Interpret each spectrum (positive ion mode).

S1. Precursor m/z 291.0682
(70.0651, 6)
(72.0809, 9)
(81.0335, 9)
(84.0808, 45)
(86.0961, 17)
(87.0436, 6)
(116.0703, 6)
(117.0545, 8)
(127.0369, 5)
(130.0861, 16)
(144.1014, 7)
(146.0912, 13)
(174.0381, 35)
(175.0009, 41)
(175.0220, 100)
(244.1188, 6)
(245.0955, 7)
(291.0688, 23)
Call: C10H12N4NaO5+; most likely C10H12N4O5 as [M+Na]+. No structure assigned. This scan alone may not settle the call. Confidence 0.77. Observed at 0.4 min.
Annotated peaks: m/z 70.0651 C4H8N+ | m/z 72.0809 C4H10N+ | m/z 81.0335 C5H5O+ | m/z 84.0808 C5H10N+ | m/z 87.0436 C4H7O2+ | m/z 116.0703 C5H10NO2+ (C5H2N3NaO3 lost) | m/z 117.0545 C5H9O3+ (C5H3N4NaO2 lost) | m/z 127.0369 C4H8NaO3+ (C6H4N4O2 lost) | m/z 174.0381 C4H6N4O4+• | m/z 175.0220 C5H4N4NaO2+ (C5H8O3 lost) | m/z 291.0688 precursor
Ranked candidates for C10H12N4O5 [M+Na]+: 13% O=c1[nH]c(=O)c2ncn(C3CC(O)C(CO)O3)c2[nH]1 | 4% xanthosine, O=c1nc(O)c2c(ncn2C2CC(O)C(CO)O2)[nH]1 | 83% other

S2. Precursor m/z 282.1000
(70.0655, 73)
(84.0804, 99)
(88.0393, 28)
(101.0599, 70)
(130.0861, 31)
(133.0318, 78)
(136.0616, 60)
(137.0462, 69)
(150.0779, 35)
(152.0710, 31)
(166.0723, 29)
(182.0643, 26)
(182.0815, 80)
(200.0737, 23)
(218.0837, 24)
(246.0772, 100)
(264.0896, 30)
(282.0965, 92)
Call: C10H20NO6S+; most likely C10H19NO6S as [M+H]+. No structure assigned. This scan alone may not settle the call. Confidence 0.79. Observed at 0.4 min.
Annotated peaks: m/z 70.0655 C4H8N+ | m/z 84.0804 C5H10N+ (C5H10O6S lost) | m/z 88.0393 C3H6NO2+ (C7H14O4S lost) | m/z 101.0599 C5H9O2+ (C5H11NO4S lost) | m/z 130.0861 C6H12NO2+ (C4H8O4S lost) | m/z 133.0318 C5H9O2S+ (C5H11NO4 lost) | m/z 137.0462 C7H7NO2+• | m/z 152.0710 C8H10NO2+ (C2H10O4S lost) | m/z 182.0815 C9H12NO3+ (CH8O3S lost) | m/z 200.0737 C9H14NO2S+ (CH6O4 lost) | m/z 218.0837 C9H16NO3S+ (CH2O2 + H2O lost) | m/z 264.0896 C10H18NO5S+ (H2O lost)

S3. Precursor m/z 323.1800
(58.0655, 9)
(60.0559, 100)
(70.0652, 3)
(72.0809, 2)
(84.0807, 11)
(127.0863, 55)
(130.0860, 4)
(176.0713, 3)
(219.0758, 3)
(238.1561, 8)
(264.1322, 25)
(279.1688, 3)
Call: Best ion formula, uncertain: C14H23N6O3+. Confidence 0.58. Observed at 0.4 min.
Annotated peaks: m/z 58.0655 C3H8N+ | m/z 84.0807 C5H10N+ | m/z 127.0863 C6H11N2O+ (C8H12N4O2 lost) | m/z 264.1322 C11H16N6O2+•

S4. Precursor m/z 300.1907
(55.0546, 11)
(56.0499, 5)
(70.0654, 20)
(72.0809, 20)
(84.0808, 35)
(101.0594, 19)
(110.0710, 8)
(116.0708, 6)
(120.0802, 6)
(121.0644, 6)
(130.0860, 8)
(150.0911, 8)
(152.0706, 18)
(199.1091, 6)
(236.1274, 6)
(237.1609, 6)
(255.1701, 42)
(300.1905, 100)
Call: Best ion formula, uncertain: C14H26N3O4+. This scan alone may not settle the call. Confidence 0.77. Observed at 0.4 min.
Annotated peaks: m/z 55.0546 C4H7+ | m/z 56.0499 C3H6N+ | m/z 70.0654 C4H8N+ | m/z 72.0809 C4H10N+ | m/z 84.0808 C5H10N+ | m/z 101.0594 C5H9O2+ (C9H17N3O2 lost) | m/z 110.0710 C5H8N3+ (C9H18O4 lost) | m/z 116.0708 C5H10NO2+ (C9H16N2O2 lost) | m/z 120.0802 C8H10N+ (C6H16N2O4 lost) | m/z 121.0644 C8H9O+ (C6H17N3O3 lost) | m/z 130.0860 C6H12NO2+ (C8H14N2O2 lost) | m/z 150.0911 C9H12NO+ (C5H14N2O3 lost) | m/z 152.0706 C8H10NO2+ (C6H16N2O2 lost) | m/z 199.1091 C12H13N3+• | m/z 236.1274 C13H18NO3+ (CH8N2O lost) | m/z 255.1701 C13H23N2O3+ (CH3NO lost) | m/z 300.1905 precursor

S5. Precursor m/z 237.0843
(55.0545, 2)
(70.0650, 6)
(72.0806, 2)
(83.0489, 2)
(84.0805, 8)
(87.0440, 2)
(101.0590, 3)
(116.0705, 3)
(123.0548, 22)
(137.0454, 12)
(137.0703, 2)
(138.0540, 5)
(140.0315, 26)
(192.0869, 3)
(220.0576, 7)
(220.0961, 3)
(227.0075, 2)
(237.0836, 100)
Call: Best ion formula, uncertain: C9H14N2NaO4+. Confidence 0.74. Observed at 0.4 min.
Annotated peaks: m/z 55.0545 C4H7+ (C5H7N2NaO4 lost) | m/z 70.0650 C4H8N+ (C5H6NNaO4 lost) | m/z 72.0806 C4H10N+ (C5H4NNaO4 lost) | m/z 83.0489 C5H7O+ (C4H7N2NaO3 lost) | m/z 84.0805 C5H10N+ (C4H4NNaO4 lost) | m/z 87.0440 C4H7O2+ (C5H7N2NaO2 lost) | m/z 101.0590 C5H9O2+ (C4H5N2NaO2 lost) | m/z 116.0705 C5H10NO2+ (C4H4NNaO2 lost) | m/z 123.0548 C6H7N2O+ (C3H7NaO3 lost) | m/z 137.0703 C7H9N2O+ (C2H5NaO3 lost) | m/z 138.0540 C7H8NO2+ (C2H6NNaO2 lost) | m/z 140.0315 C4H7NNaO3+ (C5H7NO lost) | m/z 220.0576 C9H11NNaO4+ (NH3 lost) | m/z 237.0836 precursor

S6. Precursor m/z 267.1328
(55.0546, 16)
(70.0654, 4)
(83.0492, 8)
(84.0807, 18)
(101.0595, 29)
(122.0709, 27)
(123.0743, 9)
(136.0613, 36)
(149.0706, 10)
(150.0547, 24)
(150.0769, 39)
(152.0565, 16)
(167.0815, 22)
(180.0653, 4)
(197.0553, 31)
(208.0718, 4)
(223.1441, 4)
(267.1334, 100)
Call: Composition C13H19N2O4+; not identified further. This ion alone may not settle the call. Confidence 0.96. Observed at 0.4 min.
Annotated peaks: m/z 55.0546 C4H7+ | m/z 70.0654 C4H8N+ (C9H11NO4 lost) | m/z 83.0492 C5H7O+ (C8H12N2O3 lost) | m/z 84.0807 C5H10N+ (C8H9NO4 lost) | m/z 101.0595 C5H9O2+ (C8H10N2O2 lost) | m/z 149.0706 C8H9N2O+ (C5H10O3 lost) | m/z 150.0547 C8H8NO2+ (C5H11NO2 lost) | m/z 167.0815 C8H11N2O2+ (C5H8O2 lost) | m/z 180.0653 C9H10NO3+ (C4H9NO lost) | m/z 197.0553 C8H9N2O4+ (C5H10 lost) | m/z 208.0718 C11H12O4+• | m/z 223.1441 C12H19N2O2+ (CO2 lost) | m/z 267.1334 precursor

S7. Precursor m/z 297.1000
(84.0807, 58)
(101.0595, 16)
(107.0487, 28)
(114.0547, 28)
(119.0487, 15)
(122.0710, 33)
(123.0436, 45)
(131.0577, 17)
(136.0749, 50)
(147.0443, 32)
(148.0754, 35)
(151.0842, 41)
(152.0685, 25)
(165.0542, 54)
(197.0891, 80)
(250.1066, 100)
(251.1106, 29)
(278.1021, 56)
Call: Small ions: 123.0436 C7H7O2+, 122.0710 C6H8N3+, 114.0547 C5H8NO2+, 101.0595 C5H9O2+, 84.0807 C5H10N+. Observed at 0.4 min.

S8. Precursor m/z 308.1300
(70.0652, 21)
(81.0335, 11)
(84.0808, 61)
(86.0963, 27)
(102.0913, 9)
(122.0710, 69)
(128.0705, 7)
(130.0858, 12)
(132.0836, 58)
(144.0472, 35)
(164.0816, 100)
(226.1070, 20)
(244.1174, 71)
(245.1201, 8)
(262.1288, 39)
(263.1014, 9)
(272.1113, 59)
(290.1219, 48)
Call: Small ions: 130.0858 C6H12NO2+, 128.0705 C6H10NO2+, 102.0913 C5H12NO+, 86.0963 C5H12N+, 84.0808 C5H10N+, 81.0335 C5H5O+, 70.0652 C4H8N+. Observed at 0.4 min.

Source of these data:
Organism: Mus musculus
Mass spectrometer: Q Exactive
Preparation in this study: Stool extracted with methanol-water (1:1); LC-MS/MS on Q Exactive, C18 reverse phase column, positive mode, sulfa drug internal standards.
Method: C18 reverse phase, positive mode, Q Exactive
Treatment: MV
Time: surgery
Latitude and longitude as deposited: 42.06 N, 87.67 W
Material: stool
Extract: methanol-water (1:1)
Sleep: sleep deprivation
Strain: C57BL/6N
Project: ONR Primary - Stool
